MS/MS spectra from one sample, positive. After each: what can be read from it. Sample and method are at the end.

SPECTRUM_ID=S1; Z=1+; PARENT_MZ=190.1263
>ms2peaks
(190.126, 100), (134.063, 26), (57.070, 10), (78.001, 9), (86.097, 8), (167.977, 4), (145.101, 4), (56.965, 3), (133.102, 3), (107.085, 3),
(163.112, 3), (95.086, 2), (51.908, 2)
Likely formula C9H19NOS ([M+H]+, ion C9H20NOS+). Elutes at 241 s.
Annotated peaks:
- 190.126 C9H20NOS+ (precursor)
- 134.063 C5H12NOS+
- 107.085 C8H11+
- 95.086 C7H11+
- 86.097 C5H12N+
- 78.001 CH4NOS+
- 57.070 C4H9+

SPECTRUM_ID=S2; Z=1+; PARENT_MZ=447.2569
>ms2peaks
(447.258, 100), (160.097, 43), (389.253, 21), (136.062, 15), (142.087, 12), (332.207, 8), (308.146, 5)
Tentative composition C20H40NaO9+. This ion alone may not settle the call. Elutes at 242 s.

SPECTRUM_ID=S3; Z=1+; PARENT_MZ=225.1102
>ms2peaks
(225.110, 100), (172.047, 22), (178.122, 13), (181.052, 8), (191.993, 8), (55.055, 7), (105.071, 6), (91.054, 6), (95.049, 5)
Ion formula C10H18NaO4+; adduct and structure open. This ion alone may not settle the call. Elutes at 244 s.

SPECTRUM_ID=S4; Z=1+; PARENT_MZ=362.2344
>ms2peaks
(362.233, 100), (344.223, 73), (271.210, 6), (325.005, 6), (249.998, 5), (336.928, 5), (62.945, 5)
Ion formula C21H32NO4+; adduct and structure open. This scan alone may not settle the call. Elutes at 245 s.
Chance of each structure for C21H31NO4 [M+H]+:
- CC(=NO)C1CCC2C3=CC(=O)C4CC(O)C(O)CC4(C)C3CCC21C, p=0.10
- CC(=O)C1CCC2C3=CC(=NO)C4CC(O)C(O)CC4(C)C3CCC12C, p=0.03
- CN1C(=O)C=CC2(C)C3CCC4(C)C(O)C(CC(=O)O)CC4C3CCC12, p=0.03
- CJ-17, CC1CCC2C(C=CC(C)C2(C)C(O)=C2C(=O)C(C(C)O)N(C)C2=O)C1, p=0.03
- something else, p=0.81
Annotated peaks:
- 362.233 C21H32NO4+ (precursor)
- 344.223 C21H30NO3+

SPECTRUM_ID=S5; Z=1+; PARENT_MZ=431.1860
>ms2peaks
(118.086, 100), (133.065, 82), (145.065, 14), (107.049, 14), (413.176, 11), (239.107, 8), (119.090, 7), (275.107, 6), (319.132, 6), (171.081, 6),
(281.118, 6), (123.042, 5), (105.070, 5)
Ion formula C27H27O5+; adduct and structure open. This scan alone may not settle the call. Elutes at 247 s.
Annotated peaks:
- 413.176 C27H25O4+
- 281.118 C18H17O3+
- 275.107 C19H15O2+
- 239.107 C16H15O2+
- 171.081 C12H11O+
- 145.065 C10H9O+
- 133.065 C9H9O+
- 107.049 C7H7O+
- 105.070 C8H9+

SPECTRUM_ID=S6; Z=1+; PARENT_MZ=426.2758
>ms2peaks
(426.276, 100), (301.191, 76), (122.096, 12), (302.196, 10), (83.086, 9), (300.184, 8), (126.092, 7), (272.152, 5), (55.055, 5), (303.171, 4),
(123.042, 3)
Tentative composition C25H36N3O3+. Elutes at 247 s.
Annotated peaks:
- 426.276 C25H36N3O3+ (precursor)
- 303.171 C17H23N2O3+
- 301.191 C18H25N2O2+
- 300.184 C18H24N2O2+•
- 126.092 C7H12NO+
- 122.096 C8H12N+
- 83.086 C6H11+
- 55.055 C4H7+

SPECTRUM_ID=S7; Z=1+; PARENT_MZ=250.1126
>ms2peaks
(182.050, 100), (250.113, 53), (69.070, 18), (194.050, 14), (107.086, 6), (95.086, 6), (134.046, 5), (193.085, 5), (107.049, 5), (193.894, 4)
Tentatively N-(3-methylbut-2-enyl)-2-methylsulfanyl-7H-purin-6-amine, CSc1nc(NCC=C(C)C)c2[nH]cnc2n1 (C11H15N5S, [M+H]+). Elutes at 251 s.
Chance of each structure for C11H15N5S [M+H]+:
- N-(3-methylbut-2-enyl)-2-methylsulfanyl-7H-purin-6-amine, CSc1nc(NCC=C(C)C)c2[nH]cnc2n1, p=0.59
- something else, p=0.41
Annotated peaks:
- 250.113 C11H16N5S+ (precursor)
- 194.050 C7H8N5S+
- 182.050 C6H8N5S+
- 134.046 C5H4N5+
- 107.086 C8H11+
- 95.086 C7H11+
- 69.070 C5H9+

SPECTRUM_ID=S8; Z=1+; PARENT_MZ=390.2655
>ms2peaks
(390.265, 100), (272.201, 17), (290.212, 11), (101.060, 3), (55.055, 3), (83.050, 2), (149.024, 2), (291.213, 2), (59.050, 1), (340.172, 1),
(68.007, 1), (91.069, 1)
Ion formula C23H36NO4+; adduct and structure open. This scan alone may not settle the call. Elutes at 251 s.
Annotated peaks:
- 390.265 C23H36NO4+ (precursor)
- 290.212 C18H28NO2+
- 272.201 C18H26NO+
- 149.024 C8H5O3+
- 101.060 C5H9O2+
- 83.050 C5H7O+
- 59.050 C3H7O+
- 55.055 C4H7+

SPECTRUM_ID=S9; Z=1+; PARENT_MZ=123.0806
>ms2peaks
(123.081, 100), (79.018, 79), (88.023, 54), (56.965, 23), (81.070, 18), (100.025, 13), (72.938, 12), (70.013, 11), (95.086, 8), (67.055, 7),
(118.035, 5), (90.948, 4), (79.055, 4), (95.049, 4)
Likely formula C8H10O ([M+H]+, ion C8H11O+). Elutes at 252 s.

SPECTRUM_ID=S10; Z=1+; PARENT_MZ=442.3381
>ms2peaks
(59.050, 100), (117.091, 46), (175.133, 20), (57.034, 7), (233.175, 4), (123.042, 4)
[M+NH4]+ of C21H44O8, probably PPG (7), CC(O)COC(C)COC(C)COC(C)COC(C)COC(C)COC(C)CO. Elutes at 253 s.
Chance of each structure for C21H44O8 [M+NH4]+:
- PPG (7), CC(O)COC(C)COC(C)COC(C)COC(C)COC(C)COC(C)CO, p=0.85
- CC(O)COCC(C)OCC(C)OCC(C)OCC(C)OCC(C)OCC(C)O, p=0.03
- something else, p=0.12
Annotated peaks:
- 233.175 C12H25O4+
- 175.133 C9H19O3+
- 117.091 C6H13O2+
- 59.050 C3H7O+
- 57.034 C3H5O+

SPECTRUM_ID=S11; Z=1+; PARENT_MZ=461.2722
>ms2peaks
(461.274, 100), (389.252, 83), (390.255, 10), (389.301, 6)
Likely formula C21H42O9 ([M+Na]+, ion C21H42NaO9+). Elutes at 256 s.
Chance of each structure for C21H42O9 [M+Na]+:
- CC(O)COC(C)COC(C)COC(C)COC(C)COC(C)COCCC(=O)O, p=0.24
- CC(O)COC(C)COC(C)COC(C)COC(C)COC(C)COC(C)C(=O)O (in silico), p=0.11
- something else, p=0.65
Annotated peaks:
- 461.274 C21H42NaO9+ (precursor)
- 389.252 C18H38NaO7+

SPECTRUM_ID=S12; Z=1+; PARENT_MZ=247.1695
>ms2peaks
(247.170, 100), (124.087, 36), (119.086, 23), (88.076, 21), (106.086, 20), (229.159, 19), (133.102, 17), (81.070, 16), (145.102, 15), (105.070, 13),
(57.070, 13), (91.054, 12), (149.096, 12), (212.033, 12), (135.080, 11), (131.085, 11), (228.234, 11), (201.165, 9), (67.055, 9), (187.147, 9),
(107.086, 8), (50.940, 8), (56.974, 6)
Ion formula C16H23O2+; adduct and structure open. Elutes at 259 s.
Annotated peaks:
- 247.170 C16H23O2+ (precursor)
- 229.159 C16H21O+
- 149.096 C10H13O+
- 145.102 C11H13+
- 135.080 C9H11O+
- 133.102 C10H13+
- 131.085 C10H11+
- 119.086 C9H11+
- 107.086 C8H11+
- 105.070 C8H9+
- 91.054 C7H7+
- 81.070 C6H9+
- 67.055 C5H7+
- 57.070 C4H9+

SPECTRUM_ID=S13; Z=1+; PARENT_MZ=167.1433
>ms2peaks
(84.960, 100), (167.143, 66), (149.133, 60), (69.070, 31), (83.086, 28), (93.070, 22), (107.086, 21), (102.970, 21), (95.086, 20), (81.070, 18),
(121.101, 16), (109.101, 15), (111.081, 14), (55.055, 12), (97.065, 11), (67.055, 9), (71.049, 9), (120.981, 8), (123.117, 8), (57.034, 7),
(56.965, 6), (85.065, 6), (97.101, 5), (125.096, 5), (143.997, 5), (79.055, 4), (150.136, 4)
Ion formula C11H19O+; adduct and structure open. Elutes at 263 s.
Annotated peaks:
- 167.143 C11H19O+ (precursor)
- 149.133 C11H17+
- 125.096 C8H13O+
- 123.117 C9H15+
- 121.101 C9H13+
- 111.081 C7H11O+
- 109.101 C8H13+
- 107.086 C8H11+
- 97.101 C7H13+
- 97.065 C6H9O+
- 95.086 C7H11+
- 93.070 C7H9+
- 85.065 C5H9O+
- 83.086 C6H11+
- 81.070 C6H9+
- 79.055 C6H7+
- 71.049 C4H7O+
- 69.070 C5H9+
- 67.055 C5H7+
- 57.034 C3H5O+
- 55.055 C4H7+

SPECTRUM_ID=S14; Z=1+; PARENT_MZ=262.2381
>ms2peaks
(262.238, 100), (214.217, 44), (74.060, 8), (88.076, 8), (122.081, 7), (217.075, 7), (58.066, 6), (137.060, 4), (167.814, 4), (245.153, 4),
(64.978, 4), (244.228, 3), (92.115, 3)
Tentatively N,N-bis(2-hydroxyethyl)decan-1-amine oxide, CCCCCCCCCC[N+]([O-])(CCO)CCO or a related isomer (C14H31NO3, [M+H]+). Elutes at 263 s.
Chance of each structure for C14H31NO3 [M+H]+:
- N,N-bis(2-hydroxyethyl)decan-1-amine oxide, CCCCCCCCCC[N+]([O-])(CCO)CCO, p=0.61
- something else, p=0.39
Annotated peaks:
- 262.238 C14H32NO3+ (precursor)
- 244.228 C14H30NO2+
- 214.217 C13H28NO+
- 122.081 C4H12NO3+
- 88.076 C4H10NO+
- 74.060 C3H8NO+
- 58.066 C3H8N+

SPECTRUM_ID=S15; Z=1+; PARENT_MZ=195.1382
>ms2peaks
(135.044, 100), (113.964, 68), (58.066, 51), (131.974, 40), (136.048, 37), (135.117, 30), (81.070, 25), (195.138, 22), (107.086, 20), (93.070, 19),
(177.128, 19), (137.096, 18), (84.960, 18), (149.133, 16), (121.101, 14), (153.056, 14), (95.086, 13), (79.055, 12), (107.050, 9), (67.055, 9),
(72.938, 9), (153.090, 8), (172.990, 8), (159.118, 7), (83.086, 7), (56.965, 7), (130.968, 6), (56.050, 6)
Likely formula C12H18O2 ([M+H]+, ion C12H19O2+). Elutes at 265 s.

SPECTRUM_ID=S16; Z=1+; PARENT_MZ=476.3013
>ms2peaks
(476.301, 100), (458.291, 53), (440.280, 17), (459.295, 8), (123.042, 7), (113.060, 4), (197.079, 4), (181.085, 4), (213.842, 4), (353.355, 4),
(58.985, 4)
Ion formula C27H42NO6+; adduct and structure open. This scan alone may not settle the call. Elutes at 268 s.
Chance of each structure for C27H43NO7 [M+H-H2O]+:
- Zygadenine, CC1CCC2N(C1)CC1C(C(O)C(O)C3(O)C1CC14OC5(O)C(O)CCC1(C)C5CCC34)C2(C)O, p=0.11
- something else, p=0.89
Annotated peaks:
- 476.301 C27H42NO6+ (precursor)
- 458.291 C27H40NO5+
- 440.280 C27H38NO4+
- 113.060 C6H9O2+

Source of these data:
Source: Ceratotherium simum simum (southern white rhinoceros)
Mass spectrometer: Q Exactive
Method: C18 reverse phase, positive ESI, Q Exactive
Health: healthy
Sex: female
Extract: methanol-water (1:1)
Setting: zoo
Latitude and longitude as deposited: 32.88 N, 117.23 W
Material: feces
Study: SD Zoo - Rhino fecal samples 2019
Tags: Rhino, fecal
